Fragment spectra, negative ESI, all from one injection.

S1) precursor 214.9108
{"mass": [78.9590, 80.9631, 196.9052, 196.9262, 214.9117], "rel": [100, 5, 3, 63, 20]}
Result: Reads as inorganic or metal-containing ion. (p = 0.80) The spectrum may be mixed. Retention time: 990 s. Energy setting: 40.

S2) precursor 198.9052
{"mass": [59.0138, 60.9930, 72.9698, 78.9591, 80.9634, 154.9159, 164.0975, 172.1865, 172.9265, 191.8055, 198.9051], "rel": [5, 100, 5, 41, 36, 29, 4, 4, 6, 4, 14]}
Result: No annotation. The spectrum may be mixed. Retention time: 985 s. Energy setting: 40.

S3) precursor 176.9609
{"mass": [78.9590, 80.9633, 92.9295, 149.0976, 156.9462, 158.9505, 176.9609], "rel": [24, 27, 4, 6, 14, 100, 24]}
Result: Reads as inorganic or metal-containing ion. (p = 0.80). Retention time: 989 s. Energy setting: 40.

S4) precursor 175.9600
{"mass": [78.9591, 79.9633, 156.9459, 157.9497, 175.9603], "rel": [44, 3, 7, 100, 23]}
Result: The ion is CH5O6P2-. What was isolated is the M+1 isotope of that ion. Retention time: 990 s. Energy setting: 40.

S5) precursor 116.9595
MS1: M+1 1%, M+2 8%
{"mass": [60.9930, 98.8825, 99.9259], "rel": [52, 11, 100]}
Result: Reads as inorganic or metal-containing ion. A better scan would help confirm this. (p = 0.78). Retention time: 988 s. Energy setting: 40.

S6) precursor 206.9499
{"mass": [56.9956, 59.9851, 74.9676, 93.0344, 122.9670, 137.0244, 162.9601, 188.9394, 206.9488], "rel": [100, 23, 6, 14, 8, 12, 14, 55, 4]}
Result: Reads as inorganic or metal-containing ion. (p = 0.80) The spectrum may be mixed. Retention time: 987 s. Energy setting: 40.

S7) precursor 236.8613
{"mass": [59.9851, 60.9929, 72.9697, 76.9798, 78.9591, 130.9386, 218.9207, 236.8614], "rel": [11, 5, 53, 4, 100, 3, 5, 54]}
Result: Reads as inorganic or metal-containing ion. (p = 0.80) The spectrum may be mixed. Retention time: 987 s. Energy setting: 40.

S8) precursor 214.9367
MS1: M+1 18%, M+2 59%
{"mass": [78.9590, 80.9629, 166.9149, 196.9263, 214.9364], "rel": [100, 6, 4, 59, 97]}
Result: Reads as inorganic or metal-containing ion. (p = 0.80). Retention time: 988 s. Energy setting: 40.

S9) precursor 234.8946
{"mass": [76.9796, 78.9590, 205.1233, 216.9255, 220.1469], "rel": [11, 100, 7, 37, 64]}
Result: Reads as inorganic or metal-containing ion. (p = 0.80) The spectrum may be mixed. Retention time: 984 s. Energy setting: 40.

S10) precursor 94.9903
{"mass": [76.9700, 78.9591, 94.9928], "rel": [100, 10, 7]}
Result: Ion formula probably CH4O3P-. Some main peaks are unassigned, so the spectrum may be mixed. The spectrum may be mixed. Retention time: 986 s. Energy setting: 40.

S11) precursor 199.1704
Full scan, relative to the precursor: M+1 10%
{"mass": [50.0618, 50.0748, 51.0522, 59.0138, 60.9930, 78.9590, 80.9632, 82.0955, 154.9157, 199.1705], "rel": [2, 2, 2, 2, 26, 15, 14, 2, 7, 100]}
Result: The ion is C12H23O2-. Retention time: 985 s. Energy setting: 40.

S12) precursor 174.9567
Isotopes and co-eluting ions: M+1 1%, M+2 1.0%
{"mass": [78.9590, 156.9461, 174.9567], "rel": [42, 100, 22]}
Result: [M-H]- of CH6O6P2, probably Medronic acid, O=P(O)(O)CP(=O)(O)O. (p = 0.81). Retention time: 990 s. Energy setting: 40.
Ranked candidates for CH6O6P2 [M-H]-: Medronic acid, O=P(O)(O)CP(=O)(O)O: 0.81; not listed: 0.19

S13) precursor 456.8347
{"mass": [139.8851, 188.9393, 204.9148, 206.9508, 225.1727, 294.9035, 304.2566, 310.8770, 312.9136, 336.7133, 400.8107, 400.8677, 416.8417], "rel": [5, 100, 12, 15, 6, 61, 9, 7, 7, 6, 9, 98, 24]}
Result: Reads as inorganic or metal-containing ion. (p = 0.80). Retention time: 986 s. Energy setting: 40.

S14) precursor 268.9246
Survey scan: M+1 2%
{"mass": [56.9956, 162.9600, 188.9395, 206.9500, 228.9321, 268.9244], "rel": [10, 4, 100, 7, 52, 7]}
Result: Reads as inorganic or metal-containing ion. (p = 0.80). Retention time: 984 s. Energy setting: 40.

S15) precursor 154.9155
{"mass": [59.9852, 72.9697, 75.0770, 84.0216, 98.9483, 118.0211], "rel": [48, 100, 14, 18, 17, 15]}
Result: Reads as inorganic or metal-containing ion. (p = 0.65). Retention time: 986 s. Energy setting: 40.

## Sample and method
Instrument: Thermo Q Exactive HF-X Orbitrap
Run type: pooled QC
Method: negative ion data-dependent MS/MS
Sample metadata: chromatography: HILIC; SeQuant ZIC- pHILIC (150 x 2.1mm,5um); material: Blood (serum)
Study: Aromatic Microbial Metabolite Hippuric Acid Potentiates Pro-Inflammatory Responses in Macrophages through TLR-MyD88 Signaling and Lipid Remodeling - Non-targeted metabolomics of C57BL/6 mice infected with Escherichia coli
